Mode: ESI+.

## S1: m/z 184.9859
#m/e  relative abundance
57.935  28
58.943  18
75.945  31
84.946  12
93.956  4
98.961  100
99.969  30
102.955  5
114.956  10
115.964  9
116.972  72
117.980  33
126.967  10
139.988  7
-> Reads as inorganic or metal-containing ion. Confidence 0.80. tR 754 s.

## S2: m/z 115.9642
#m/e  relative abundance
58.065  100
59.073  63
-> Likely nickel adduct ion: NiC2H4NO+. A better scan would help confirm this. Confidence 0.85. tR 737 s.

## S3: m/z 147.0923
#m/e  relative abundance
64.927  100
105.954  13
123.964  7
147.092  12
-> Best ion formula, uncertain: C9H11N2+. This spectrum alone may not be enough to confirm it. Much of the strong signal is not assigned to this ion. tR 754 s.

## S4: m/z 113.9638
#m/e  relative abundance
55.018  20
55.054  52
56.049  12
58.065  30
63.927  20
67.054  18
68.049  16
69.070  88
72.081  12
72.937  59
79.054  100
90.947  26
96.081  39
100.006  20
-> Formula: undetermined. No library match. tR 755 s.

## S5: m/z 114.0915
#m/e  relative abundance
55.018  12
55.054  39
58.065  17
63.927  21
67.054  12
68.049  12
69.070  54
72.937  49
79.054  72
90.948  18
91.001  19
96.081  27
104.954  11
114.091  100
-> C6H12NO+; most likely C6H11NO as [M+H]+. No structure assigned. Confidence 0.79. tR 753 s.
Structure candidates, most likely first: Caprolactam, OC1=NCCCCC1 as [M+H]+, p=0.12; Aminocaproic acid, NCCCCCC(=O)O as [M+H-H2O]+, p=0.04; Leucine, CC(C)CC(N)C(=O)O as [M+H-H2O]+, p=0.04; 3-iminohexan-2-one, CCCC(=N)C(C)=O as [M+H]+, p=0.03; none of these, p=0.77
Peak assignments: 114.091 = precursor; 96.081 = C6H10N+ (H2O lost); 79.054 = C6H7+ (H2O + NH3 lost); 69.070 = C5H9+ (CH3NO lost); 68.049 = C4H6N+ (C2H6O lost); 67.054 = C5H7+ (CH5NO lost); 58.065 = C3H8N+ (C3H4O lost); 55.054 = C4H7+ (C2H5NO lost); 55.018 = C3H3O+ (C3H9N lost)

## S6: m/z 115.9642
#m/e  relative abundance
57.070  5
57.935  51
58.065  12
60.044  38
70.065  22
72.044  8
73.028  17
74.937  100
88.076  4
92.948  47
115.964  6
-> Likely nickel adduct ion: NiC2H4NO+. Confidence 0.86. tR 754 s.

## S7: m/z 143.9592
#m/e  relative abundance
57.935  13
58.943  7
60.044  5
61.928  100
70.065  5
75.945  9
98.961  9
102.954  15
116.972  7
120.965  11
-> Reads as inorganic or metal-containing ion. Confidence 0.80. tR 752 s.

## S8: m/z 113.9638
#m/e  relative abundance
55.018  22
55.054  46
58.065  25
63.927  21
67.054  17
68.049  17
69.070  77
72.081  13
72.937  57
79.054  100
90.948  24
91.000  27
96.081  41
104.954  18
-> Formula: undetermined. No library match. tR 752 s.

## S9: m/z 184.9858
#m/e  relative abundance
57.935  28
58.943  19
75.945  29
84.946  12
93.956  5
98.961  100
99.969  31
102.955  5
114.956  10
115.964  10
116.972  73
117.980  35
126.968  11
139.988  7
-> Reads as inorganic or metal-containing ion. Confidence 0.80. tR 748 s.

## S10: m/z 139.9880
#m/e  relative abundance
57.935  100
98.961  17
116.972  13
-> Reads as inorganic or metal-containing ion. Confidence 0.80. tR 747 s.

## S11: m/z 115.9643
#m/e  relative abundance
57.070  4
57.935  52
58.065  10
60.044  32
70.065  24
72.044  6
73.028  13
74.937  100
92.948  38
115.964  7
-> Likely nickel adduct ion: NiC2H4NO+. Confidence 0.86. tR 751 s.

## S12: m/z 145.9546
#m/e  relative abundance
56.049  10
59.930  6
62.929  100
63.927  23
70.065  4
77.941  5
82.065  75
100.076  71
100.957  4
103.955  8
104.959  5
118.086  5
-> Formula: undetermined. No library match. tR 744 s.

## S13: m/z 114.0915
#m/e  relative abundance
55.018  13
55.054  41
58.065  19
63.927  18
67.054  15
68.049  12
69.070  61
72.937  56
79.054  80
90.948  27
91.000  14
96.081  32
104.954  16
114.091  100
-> C6H12NO+; most likely C6H11NO as [M+H]+. No structure assigned. Confidence 0.79. tR 743 s.
Structure candidates, most likely first: Caprolactam, OC1=NCCCCC1 as [M+H]+, p=0.12; Aminocaproic acid, NCCCCCC(=O)O as [M+H-H2O]+, p=0.04; Leucine, CC(C)CC(N)C(=O)O as [M+H-H2O]+, p=0.04; 3-iminohexan-2-one, CCCC(=N)C(C)=O as [M+H]+, p=0.03; none of these, p=0.77
Peak assignments: 114.091 = precursor; 96.081 = C6H10N+ (H2O lost); 79.054 = C6H7+ (H2O + NH3 lost); 69.070 = C5H9+ (CH3NO lost); 68.049 = C4H6N+ (C2H6O lost); 67.054 = C5H7+ (CH5NO lost); 58.065 = C3H8N+ (C3H4O lost); 55.054 = C4H7+ (C2H5NO lost); 55.018 = C3H3O+ (C3H9N lost)

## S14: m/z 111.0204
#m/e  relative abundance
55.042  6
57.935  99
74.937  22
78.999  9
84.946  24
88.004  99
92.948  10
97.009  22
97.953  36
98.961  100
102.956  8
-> Reads as inorganic or metal-containing ion. Confidence 0.80. tR 743 s.

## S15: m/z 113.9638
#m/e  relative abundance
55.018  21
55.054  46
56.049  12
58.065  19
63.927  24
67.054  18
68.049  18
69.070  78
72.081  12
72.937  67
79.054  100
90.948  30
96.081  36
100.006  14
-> Formula: undetermined. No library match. tR 743 s.

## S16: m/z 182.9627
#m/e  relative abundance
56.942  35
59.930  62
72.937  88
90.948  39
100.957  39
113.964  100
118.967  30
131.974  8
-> Reads as inorganic or metal-containing ion. Confidence 0.80. tR 753 s.

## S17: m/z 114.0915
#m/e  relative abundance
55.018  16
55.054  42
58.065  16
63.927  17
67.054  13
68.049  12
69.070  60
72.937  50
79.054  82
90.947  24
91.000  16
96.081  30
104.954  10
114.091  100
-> C6H12NO+; most likely C6H11NO as [M+H]+. No structure assigned. Confidence 0.79. tR 748 s.
Structure candidates, most likely first: Caprolactam, OC1=NCCCCC1 as [M+H]+, p=0.12; Aminocaproic acid, NCCCCCC(=O)O as [M+H-H2O]+, p=0.04; Leucine, CC(C)CC(N)C(=O)O as [M+H-H2O]+, p=0.04; 3-iminohexan-2-one, CCCC(=N)C(C)=O as [M+H]+, p=0.03; none of these, p=0.77
Peak assignments: 114.091 = precursor; 96.081 = C6H10N+ (H2O lost); 79.054 = C6H7+ (H2O + NH3 lost); 69.070 = C5H9+ (CH3NO lost); 68.049 = C4H6N+ (C2H6O lost); 67.054 = C5H7+ (CH5NO lost); 58.065 = C3H8N+ (C3H4O lost); 55.054 = C4H7+ (C2H5NO lost); 55.018 = C3H3O+ (C3H9N lost)

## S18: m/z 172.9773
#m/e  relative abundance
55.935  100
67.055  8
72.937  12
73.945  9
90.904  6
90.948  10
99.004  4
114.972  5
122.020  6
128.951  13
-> Reads as inorganic or metal-containing ion. Confidence 0.80. tR 749 s.

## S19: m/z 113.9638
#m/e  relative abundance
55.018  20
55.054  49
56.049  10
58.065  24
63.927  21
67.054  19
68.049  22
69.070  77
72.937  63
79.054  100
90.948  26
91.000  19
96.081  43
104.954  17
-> Formula: undetermined. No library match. tR 747 s.

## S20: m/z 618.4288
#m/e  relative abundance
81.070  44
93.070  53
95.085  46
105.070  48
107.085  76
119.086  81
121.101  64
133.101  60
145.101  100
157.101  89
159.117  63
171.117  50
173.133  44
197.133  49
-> Small ions: 173.133 C13H17+, 159.117 C12H15+, 157.101 C12H13+, 145.101 C11H13+, 133.101 C10H13+, 121.101 C9H13+, 119.086 C9H11+, 107.085 C8H11+, 105.070 C8H9+, 95.085 C7H11+, 93.070 C7H9+, 81.070 C6H9+. Tentative formulas, best first: C36H61NO5P+ 0.28. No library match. tR 754 s.

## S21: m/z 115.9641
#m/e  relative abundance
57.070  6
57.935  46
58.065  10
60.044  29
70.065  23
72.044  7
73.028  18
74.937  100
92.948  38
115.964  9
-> Likely nickel adduct ion: NiC2H4NO+. Confidence 0.86. tR 746 s.

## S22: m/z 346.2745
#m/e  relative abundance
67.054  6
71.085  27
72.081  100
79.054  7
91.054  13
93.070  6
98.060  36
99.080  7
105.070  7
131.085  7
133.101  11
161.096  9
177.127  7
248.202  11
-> Tentatively the lipid FA 18:4;O amide of pyrrolidine (C22H35NO2, [M+H]+). Confidence 0.64. tR 744 s.
Peak assignments: 177.127 = C12H17O+; 161.096 = C11H13O+; 133.101 = C10H13+; 131.085 = C10H11+; 105.070 = C8H9+; 99.080 = C6H11O+; 98.060 = C5H8NO+; 93.070 = C7H9+; 91.054 = C7H7+; 79.054 = C6H7+; 72.081 = C4H10N+; 71.085 = C5H11+; 67.054 = C5H7+

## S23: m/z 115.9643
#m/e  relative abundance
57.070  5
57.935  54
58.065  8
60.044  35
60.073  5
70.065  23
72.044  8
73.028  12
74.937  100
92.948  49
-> Likely nickel adduct ion: NiC2H4NO+. Confidence 0.86. tR 741 s.

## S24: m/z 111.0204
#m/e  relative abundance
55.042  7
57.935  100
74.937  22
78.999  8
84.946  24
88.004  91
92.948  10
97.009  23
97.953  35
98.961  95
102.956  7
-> Reads as inorganic or metal-containing ion. Confidence 0.80. tR 753 s.

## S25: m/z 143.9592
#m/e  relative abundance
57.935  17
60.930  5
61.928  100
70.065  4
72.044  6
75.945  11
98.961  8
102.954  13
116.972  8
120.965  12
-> Reads as inorganic or metal-containing ion. Confidence 0.80. tR 742 s.

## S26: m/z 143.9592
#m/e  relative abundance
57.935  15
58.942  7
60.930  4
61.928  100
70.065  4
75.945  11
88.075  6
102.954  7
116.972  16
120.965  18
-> Reads as inorganic or metal-containing ion. Confidence 0.80. tR 738 s.

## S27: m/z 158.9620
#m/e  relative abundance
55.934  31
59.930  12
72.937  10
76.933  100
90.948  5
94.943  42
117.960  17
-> Reads as inorganic or metal-containing ion. Confidence 0.80. tR 753 s.

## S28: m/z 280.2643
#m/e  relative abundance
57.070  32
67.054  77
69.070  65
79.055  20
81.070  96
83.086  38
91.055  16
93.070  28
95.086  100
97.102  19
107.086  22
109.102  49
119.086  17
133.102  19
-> Ion formula C18H34NO+; adduct and structure open. Likely class: Fatty Acyls. Confidence 1.00. tR 755 s.
Peak assignments: 133.102 = C10H13+; 119.086 = C9H11+; 109.102 = C8H13+; 107.086 = C8H11+; 97.102 = C7H13+; 95.086 = C7H11+; 93.070 = C7H9+; 91.055 = C7H7+; 83.086 = C6H11+; 81.070 = C6H9+; 79.055 = C6H7+; 69.070 = C5H9+; 67.054 = C5H7+; 57.070 = C4H9+

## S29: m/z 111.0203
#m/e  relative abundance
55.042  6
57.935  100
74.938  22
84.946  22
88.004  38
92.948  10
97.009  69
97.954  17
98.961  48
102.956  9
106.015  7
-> Reads as inorganic or metal-containing ion. Confidence 0.80. tR 750 s.

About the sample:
Sample origin: Piper
MS platform: Orbitrap ID-X
Study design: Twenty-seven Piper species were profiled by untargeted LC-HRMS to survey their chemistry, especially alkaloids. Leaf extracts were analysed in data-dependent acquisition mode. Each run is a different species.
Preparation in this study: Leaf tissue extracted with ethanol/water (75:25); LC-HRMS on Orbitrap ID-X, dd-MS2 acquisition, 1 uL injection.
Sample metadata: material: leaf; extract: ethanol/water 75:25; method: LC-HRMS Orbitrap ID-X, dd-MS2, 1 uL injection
Dataset: Piper Plants LC-HRMS Screening
